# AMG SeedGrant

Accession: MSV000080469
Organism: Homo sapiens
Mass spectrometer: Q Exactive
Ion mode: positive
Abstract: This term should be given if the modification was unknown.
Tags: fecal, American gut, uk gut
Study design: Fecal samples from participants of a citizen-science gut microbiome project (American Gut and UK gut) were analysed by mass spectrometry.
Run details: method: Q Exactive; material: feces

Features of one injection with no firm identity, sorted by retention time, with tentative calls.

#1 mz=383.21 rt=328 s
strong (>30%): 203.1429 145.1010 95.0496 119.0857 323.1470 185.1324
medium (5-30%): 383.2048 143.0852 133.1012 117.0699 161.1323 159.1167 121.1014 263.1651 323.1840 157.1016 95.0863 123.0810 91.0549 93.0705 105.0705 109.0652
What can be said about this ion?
Fragments with one fitting formula: 161.1323 C12H17+, 159.1167 C12H15+, 157.1016 C12H13+, 145.1010 C11H13+, 143.0852 C11H11+, 133.1012 C10H13+, 123.0810 C8H11O+, 121.1014 C9H13+, 119.0857 C9H11+, 117.0699 C9H9+, 109.0652 C7H9O+, 105.0705 C8H9+, 95.0863 C7H11+, 95.0496 C6H7O+, 93.0705 C7H9+, 91.0549 C7H7+.

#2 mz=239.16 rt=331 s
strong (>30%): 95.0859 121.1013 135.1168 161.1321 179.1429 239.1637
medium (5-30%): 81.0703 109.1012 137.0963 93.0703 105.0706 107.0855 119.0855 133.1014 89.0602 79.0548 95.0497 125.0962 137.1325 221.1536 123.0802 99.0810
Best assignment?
Fragments with one fitting formula: 105.0706 C8H9+, 93.0703 C7H9+, 89.0602 C4H9O2+, 81.0703 C6H9+, 79.0548 C6H7+. Often a marker: 89.0602 (polyethylene glycol unit); isomers are possible.

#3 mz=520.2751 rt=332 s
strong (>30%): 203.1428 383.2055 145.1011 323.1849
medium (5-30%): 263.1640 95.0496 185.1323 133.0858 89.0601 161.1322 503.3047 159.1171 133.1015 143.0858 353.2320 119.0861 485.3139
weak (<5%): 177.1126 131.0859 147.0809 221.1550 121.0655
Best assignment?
Fragments with one fitting formula: 161.1322 C12H17+, 159.1171 C12H15+, 145.1011 C11H13+, 143.0858 C11H11+, 133.1015 C10H13+, 119.0861 C9H11+, 95.0496 C6H7O+, 89.0601 C4H9O2+.

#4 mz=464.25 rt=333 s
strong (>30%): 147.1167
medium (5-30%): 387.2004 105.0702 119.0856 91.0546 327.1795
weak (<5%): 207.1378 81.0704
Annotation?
Fragments with one fitting formula: 147.1167 C11H15+, 119.0856 C9H11+, 105.0702 C8H9+, 91.0546 C7H7+. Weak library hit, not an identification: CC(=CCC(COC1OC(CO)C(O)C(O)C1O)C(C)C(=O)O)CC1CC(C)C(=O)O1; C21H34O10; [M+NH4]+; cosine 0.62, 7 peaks.

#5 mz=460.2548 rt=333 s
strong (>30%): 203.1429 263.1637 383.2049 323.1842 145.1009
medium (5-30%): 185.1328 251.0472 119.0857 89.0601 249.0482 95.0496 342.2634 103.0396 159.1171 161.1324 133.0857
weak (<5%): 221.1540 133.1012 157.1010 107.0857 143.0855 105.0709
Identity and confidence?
Fragments with one fitting formula: 161.1324 C12H17+, 159.1171 C12H15+, 145.1009 C11H13+, 119.0857 C9H11+, 103.0396 C4H7O3+, 95.0496 C6H7O+, 89.0601 C4H9O2+.

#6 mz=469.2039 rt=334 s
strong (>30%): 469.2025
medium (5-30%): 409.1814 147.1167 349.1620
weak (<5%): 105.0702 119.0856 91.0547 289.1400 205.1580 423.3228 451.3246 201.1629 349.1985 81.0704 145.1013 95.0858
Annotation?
Fragments with one fitting formula: 147.1167 C11H15+, 119.0856 C9H11+, 105.0702 C8H9+, 91.0547 C7H7+.

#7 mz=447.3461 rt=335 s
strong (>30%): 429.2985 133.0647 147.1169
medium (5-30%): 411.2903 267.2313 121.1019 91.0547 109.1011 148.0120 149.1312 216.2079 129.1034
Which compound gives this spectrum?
Fragments with one fitting formula: 147.1169 C11H15+, 121.1019 C9H13+, 109.1011 C8H13+, 91.0547 C7H7+.

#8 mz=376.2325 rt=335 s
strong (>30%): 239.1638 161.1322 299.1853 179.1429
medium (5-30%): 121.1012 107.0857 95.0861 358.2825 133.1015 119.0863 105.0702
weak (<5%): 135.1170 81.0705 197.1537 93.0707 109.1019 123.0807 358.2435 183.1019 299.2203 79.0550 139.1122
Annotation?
Fragments with one fitting formula: 161.1322 C12H17+, 133.1015 C10H13+, 121.1012 C9H13+, 119.0863 C9H11+, 107.0857 C8H11+, 105.0702 C8H9+, 95.0861 C7H11+.
